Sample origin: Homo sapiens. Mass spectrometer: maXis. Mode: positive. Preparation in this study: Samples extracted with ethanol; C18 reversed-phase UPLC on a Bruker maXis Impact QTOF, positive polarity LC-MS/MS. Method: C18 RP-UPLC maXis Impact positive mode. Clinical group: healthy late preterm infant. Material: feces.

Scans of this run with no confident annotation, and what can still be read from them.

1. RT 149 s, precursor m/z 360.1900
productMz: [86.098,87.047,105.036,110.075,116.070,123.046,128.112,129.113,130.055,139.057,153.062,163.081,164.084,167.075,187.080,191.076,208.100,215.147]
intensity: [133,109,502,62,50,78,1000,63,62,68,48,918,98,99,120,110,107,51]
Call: Fragments with one fitting formula: 116.070 C5H10NO2+, 86.098 C5H12N+. No confident formula. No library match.

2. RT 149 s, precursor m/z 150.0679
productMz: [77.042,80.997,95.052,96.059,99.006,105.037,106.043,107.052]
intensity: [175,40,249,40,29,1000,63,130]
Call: Best ion formula, uncertain: C7H8N3O+. A better scan would help confirm this. Some main peaks are unassigned, so the spectrum may be mixed.

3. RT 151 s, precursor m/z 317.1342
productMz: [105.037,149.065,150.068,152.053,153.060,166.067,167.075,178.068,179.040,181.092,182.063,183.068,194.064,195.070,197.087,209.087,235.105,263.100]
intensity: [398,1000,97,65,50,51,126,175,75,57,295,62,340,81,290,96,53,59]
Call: Candidate ion formulas, none certain: C17H21N2O2S+ (score 0.12, explains 100%). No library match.

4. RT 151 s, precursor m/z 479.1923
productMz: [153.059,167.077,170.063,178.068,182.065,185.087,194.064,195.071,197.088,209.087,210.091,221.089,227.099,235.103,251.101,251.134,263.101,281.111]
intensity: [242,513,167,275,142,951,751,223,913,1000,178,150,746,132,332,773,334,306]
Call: Candidate ion formulas, none certain: C25H27N4O6+ (score 0.11, explains 97%). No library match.

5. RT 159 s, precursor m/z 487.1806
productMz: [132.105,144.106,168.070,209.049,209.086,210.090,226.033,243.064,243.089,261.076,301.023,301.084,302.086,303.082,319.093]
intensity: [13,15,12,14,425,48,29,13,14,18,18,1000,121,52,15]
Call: Best ion formula, uncertain: C22H31O12+. Another ion of the same compound would help confirm this. Some main peaks are unassigned, so the spectrum may be mixed.

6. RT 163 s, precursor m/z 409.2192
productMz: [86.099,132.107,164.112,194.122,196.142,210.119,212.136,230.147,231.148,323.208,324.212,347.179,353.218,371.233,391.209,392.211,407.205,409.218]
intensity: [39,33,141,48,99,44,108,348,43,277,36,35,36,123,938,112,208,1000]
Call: Mass differences fit H2O to 391.209. Candidate ion formulas, none certain: C21H28F3N4O+ (score 0.26, explains 86%). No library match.

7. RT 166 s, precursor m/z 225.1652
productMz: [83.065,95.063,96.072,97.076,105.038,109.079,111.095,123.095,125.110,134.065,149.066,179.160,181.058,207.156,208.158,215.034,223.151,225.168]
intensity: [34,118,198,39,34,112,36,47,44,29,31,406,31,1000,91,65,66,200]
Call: Mass differences fit H2O to 207.156, CH2O2 to 179.160. No confident formula. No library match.

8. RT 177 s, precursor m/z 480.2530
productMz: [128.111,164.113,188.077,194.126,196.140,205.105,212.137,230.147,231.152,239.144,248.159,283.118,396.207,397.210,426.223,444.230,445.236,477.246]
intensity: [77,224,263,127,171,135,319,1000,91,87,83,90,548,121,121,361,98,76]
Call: Mass differences fit 2 H2O to 444.230, 3 H2O to 426.223. No confident formula. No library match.

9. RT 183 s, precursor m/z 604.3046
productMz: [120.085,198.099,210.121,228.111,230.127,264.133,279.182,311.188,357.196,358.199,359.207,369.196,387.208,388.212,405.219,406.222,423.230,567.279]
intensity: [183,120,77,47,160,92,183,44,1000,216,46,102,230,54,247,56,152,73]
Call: Candidate ion formulas, none certain: C34H42N3O7+ (score 0.14, explains 94%); C27H46N3O12+ (score 0.11, explains 94%); C31H46N3O7S+ (score 0.10, explains 100%). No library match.

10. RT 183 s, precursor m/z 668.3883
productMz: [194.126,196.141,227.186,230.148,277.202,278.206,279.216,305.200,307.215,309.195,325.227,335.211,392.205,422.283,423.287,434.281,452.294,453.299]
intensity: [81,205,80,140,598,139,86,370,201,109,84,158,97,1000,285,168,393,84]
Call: No confident formula. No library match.

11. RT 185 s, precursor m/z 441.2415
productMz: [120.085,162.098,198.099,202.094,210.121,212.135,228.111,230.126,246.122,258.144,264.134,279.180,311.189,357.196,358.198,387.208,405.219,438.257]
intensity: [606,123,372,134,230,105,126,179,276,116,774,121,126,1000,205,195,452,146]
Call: Mass differences fit 2 H2O to 405.219, 3 H2O to 387.208. Candidate ion formulas, none certain: C22H37N2O5S+ (score 0.10, explains 89%). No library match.

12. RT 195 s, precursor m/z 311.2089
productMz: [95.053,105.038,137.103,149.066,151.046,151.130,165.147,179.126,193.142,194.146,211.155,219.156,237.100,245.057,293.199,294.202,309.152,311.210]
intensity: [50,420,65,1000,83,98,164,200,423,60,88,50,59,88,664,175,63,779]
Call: Best ion formula, uncertain: C15H27N4O3+. Another ion of the same compound would help confirm this. Confidence 0.88.
Peak formulas, by exact mass: 311.210 C15H27N4O3+ (precursor); 293.199 C15H25N4O2+ (H2O lost); 211.155 C10H19N4O+

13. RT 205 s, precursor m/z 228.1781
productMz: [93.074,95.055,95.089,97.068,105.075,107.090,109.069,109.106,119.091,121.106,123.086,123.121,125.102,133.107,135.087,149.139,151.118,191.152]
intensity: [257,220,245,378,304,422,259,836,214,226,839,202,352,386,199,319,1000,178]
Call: Fragments with one fitting formula: 149.139 C5H17N4O+. No confident formula. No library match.

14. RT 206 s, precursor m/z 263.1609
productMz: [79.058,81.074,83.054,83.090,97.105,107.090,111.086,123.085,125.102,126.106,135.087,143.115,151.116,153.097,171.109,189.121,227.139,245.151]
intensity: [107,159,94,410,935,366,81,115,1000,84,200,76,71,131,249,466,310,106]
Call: Mass differences fit H2O to 245.151, 2 H2O to 227.139. No confident formula. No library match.

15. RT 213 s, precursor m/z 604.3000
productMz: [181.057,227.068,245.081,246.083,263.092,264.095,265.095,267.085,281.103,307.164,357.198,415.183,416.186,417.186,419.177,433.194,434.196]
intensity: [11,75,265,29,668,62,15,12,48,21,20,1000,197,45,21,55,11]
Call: Best ion formula, uncertain: C26H46N5O9S+. Another ion of the same compound would help confirm this. Confidence 0.54.

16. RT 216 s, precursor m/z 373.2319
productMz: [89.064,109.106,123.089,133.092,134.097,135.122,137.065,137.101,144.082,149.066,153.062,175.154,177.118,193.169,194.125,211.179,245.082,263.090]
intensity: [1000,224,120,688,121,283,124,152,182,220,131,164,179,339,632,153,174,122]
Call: Mass differences fit C6H10O5 to 211.179, C6H12O6 to 193.169. No confident formula. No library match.

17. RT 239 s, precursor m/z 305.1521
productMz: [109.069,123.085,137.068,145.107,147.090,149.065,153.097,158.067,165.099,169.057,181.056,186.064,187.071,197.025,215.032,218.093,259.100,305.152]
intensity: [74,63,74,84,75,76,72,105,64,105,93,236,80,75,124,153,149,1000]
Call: Best ion formula, uncertain: C19H22NaO2+. Another ion of the same compound would help confirm this.

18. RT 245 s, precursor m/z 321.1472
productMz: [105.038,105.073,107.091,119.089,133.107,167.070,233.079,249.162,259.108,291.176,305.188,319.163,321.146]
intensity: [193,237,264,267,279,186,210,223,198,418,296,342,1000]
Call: Best ion formula, uncertain: C16H26KO4+. Another ion of the same compound would help confirm this.

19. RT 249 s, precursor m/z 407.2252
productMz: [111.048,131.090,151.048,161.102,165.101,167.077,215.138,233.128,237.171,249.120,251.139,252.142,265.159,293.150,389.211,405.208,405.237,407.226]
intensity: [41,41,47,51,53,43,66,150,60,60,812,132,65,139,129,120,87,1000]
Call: Best ion formula, uncertain: C18H32N4NaO5+. Another ion of the same compound would help confirm this. Confidence 0.59.
Peak formulas, by exact mass: 407.226 C18H32N4NaO5+ (precursor); 161.102 C5H13N4O2+

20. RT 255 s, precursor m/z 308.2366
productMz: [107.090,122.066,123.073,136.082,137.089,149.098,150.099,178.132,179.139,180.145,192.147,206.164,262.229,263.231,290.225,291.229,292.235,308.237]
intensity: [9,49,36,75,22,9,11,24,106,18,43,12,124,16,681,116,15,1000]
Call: Mass differences fit H2O to 290.225. Candidate ion formulas, none certain: C17H30N3O2+ (score 0.16, explains 48%). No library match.

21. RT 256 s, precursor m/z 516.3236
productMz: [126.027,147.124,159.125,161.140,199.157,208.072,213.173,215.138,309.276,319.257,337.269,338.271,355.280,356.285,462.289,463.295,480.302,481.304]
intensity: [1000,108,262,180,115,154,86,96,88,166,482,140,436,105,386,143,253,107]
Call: Mass differences fit 2 H2O to 480.302, 3 H2O to 462.289. Fragments with one fitting formula: 161.140 C6H17N4O+, 147.124 C5H15N4O+. No confident formula. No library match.

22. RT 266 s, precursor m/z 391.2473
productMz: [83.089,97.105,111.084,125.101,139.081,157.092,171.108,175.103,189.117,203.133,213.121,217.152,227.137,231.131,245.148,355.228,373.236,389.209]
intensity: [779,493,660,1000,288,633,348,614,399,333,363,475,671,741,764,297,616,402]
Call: Best ion formula, uncertain: C21H36NaO5+. Another ion of the same compound would help confirm this. Some main peaks are unassigned, so the spectrum may be mixed.

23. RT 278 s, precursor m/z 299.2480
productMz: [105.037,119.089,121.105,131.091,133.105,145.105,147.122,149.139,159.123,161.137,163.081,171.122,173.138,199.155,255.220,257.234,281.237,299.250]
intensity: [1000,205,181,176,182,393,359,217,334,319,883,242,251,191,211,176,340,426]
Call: Mass differences fit H2O to 281.237. No confident formula. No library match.

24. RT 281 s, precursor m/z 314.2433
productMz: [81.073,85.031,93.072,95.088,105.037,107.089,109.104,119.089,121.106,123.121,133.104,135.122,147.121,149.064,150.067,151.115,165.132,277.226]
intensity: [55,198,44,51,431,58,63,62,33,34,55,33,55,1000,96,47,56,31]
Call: Best ion formula, uncertain: C18H33O4+. What was isolated is the M+1 isotope of that ion.

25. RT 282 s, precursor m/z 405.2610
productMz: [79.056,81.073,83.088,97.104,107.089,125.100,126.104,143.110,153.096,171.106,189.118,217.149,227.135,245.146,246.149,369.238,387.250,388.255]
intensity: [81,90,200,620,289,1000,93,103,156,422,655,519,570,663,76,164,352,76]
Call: Mass differences fit H2O to 387.250, 2 H2O to 369.238. No confident formula. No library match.
